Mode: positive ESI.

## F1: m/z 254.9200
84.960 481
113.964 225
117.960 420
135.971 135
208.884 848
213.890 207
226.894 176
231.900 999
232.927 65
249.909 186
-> Likely inorganic or metal-containing ion. tR 714 s.

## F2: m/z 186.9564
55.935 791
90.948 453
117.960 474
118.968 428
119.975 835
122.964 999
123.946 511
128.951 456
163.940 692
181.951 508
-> Likely inorganic or metal-containing ion. tR 714 s.

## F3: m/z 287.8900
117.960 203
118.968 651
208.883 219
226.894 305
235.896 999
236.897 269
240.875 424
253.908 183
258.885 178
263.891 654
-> Likely inorganic or metal-containing ion. tR 712 s.

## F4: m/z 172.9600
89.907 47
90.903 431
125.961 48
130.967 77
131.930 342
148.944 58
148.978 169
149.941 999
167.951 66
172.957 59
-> Likely inorganic or metal-containing ion. tR 713 s.

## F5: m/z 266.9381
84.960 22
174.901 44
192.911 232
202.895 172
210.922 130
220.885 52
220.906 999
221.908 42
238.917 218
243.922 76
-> Likely inorganic or metal-containing ion. tR 713 s.

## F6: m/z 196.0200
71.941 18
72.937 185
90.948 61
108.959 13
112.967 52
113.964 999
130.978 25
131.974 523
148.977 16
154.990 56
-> Likely inorganic or metal-containing ion. tR 711 s.

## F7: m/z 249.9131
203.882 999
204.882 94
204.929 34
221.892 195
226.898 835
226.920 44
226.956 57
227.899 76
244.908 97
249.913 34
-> Likely inorganic or metal-containing ion. tR 713 s.

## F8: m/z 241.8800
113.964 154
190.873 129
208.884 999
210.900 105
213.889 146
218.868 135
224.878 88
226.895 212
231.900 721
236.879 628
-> Likely inorganic or metal-containing ion. tR 712 s.

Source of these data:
Sample origin: Mus musculus
Instrument: Q Exactive
This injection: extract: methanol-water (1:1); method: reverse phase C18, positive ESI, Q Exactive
Study: ABX 3D Mouse Plates 1-16
Tags: 3DMouse
